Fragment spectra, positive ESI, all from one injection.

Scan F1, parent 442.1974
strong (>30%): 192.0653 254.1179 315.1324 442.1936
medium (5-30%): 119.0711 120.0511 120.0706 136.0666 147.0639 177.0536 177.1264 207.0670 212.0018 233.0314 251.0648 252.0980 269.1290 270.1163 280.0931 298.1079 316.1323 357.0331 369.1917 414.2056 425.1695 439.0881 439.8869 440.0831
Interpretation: Neutral losses: NH3 to 425.1695. Ranked ion formulas (unconfirmed): C23H28N3O6+, score 0.78. Top candidate: [M+H]+ of C23H27N3O6. Under C23H28N3O6+: fragments: 425.1695 C23H25N2O6+, 316.1323 C21H18NO2+, 315.1324 C17H19N2O4+, 298.1079 C17H16NO4+, 280.0931 C12H14N3O5+, 269.1290 C16H17N2O2+, 254.1179 C16H16NO2+, 252.0980 C11H14N3O4+, 251.0648 C11H11N2O5+, 192.0653 C10H10NO3+, 177.1264 C12H17O+, 177.0536 C10H9O3+, 147.0639 C6H11O4+, 119.0711 C5H11O3+. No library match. Elutes at 111 s.

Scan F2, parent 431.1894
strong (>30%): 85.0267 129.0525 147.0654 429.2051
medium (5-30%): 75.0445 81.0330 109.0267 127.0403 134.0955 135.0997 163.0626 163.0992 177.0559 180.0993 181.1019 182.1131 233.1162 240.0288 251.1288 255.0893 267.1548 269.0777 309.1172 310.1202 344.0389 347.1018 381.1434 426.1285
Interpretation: Best ion formula, uncertain: C20H31O10+. A better scan would help confirm this. Estimated probability 0.79. Elutes at 137 s.
Fragment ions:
  75.0445: C3H7O2+
  81.0330: C5H5O+
  85.0267: C4H5O2+
  109.0267: C6H5O2+
  147.0654: C6H11O4+
  181.1019: C14H13+
  233.1162: C14H17O3+
  251.1288: C14H19O4+
  309.1172: C12H21O9+

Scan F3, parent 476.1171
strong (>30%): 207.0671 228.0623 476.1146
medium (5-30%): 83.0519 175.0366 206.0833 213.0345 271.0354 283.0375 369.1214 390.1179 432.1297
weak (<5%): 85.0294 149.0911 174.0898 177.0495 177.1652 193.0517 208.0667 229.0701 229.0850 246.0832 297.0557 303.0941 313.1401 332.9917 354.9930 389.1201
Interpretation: Neutral losses: C3H2O3 to 390.1179. Small ions: 85.0294 C4H5O2+. Formula: undetermined. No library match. Elutes at 146 s.

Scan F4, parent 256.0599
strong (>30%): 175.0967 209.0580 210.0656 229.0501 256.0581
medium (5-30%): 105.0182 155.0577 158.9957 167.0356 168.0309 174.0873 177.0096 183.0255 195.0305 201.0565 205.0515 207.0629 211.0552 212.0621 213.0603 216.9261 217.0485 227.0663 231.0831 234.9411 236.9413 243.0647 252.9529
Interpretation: Best ion formula, uncertain: C9H11ClN5O2+. Elutes at 148 s.

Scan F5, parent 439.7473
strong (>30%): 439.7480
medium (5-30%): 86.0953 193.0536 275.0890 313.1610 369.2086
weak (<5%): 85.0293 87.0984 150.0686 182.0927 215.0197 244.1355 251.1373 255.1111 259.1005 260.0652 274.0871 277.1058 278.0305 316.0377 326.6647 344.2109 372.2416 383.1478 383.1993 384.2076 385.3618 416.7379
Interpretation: Small ions: 86.0953 C5H12N+, 85.0293 C4H5O2+. Possible markers: 86.0953 (leucine or isoleucine immonium). Formula: undetermined. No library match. Elutes at 170 s.

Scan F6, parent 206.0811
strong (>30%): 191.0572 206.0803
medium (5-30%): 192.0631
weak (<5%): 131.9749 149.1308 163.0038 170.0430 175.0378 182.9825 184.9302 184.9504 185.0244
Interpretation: Best ion formula, uncertain: C11H12NO3+. The call may need more than this one scan. Estimated probability 0.72. Elutes at 174 s.

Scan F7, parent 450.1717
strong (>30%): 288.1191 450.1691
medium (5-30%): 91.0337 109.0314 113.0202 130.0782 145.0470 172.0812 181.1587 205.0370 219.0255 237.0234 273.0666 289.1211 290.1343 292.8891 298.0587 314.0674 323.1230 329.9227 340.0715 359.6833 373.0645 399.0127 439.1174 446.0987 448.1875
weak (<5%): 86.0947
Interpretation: Likely formula C20H29NO9 ([M+Na]+, ion C20H29NNaO9+). A better scan would help confirm this. Estimated probability 0.89. Elutes at 183 s.
Fragment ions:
  86.0947: C5H12N+
  113.0202: C3H6NaO3+
  145.0470: C4H10NaO4+
  181.1587: C12H21O+
  219.0255: C9H8NaO5+
  237.0234: C7H9O9+
  288.1191: C14H19NNaO4+
  290.1343: C14H21NNaO4+
  450.1691: precursor

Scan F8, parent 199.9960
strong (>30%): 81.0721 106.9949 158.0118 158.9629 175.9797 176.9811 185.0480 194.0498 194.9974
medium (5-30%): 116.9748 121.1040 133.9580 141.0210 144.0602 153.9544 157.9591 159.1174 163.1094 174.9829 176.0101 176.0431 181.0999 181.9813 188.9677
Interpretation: Neutral losses: C2H6O to 153.9544. Formula: undetermined. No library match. Elutes at 189 s.

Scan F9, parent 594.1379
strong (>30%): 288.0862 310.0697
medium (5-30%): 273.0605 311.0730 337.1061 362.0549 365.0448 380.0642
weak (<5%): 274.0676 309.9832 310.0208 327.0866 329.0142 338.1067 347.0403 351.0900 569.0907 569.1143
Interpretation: Ranked ion formulas (unconfirmed): C33H24NO10+, score 0.14. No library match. Elutes at 252 s.

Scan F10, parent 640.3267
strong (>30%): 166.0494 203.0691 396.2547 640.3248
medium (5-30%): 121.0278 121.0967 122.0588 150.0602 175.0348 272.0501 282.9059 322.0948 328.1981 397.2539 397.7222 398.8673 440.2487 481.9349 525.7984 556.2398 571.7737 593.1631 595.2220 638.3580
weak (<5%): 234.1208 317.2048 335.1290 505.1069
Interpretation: Ranked ion formulas (unconfirmed): C32H51NO10P+, score 0.15. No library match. Elutes at 562 s.

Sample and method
Organism: Citrus sinensis
MS platform: maXis 4G
Preparation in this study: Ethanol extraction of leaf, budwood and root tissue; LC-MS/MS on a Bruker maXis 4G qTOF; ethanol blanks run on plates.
This injection: health: Survivor; disease rating: 2; setting: orchard grove; material: Roots; genotype: rootstock 897 (Cleo x Flying Dragon Trifoliate); strain: Ruby Red scion; extract: ethanol
Dataset: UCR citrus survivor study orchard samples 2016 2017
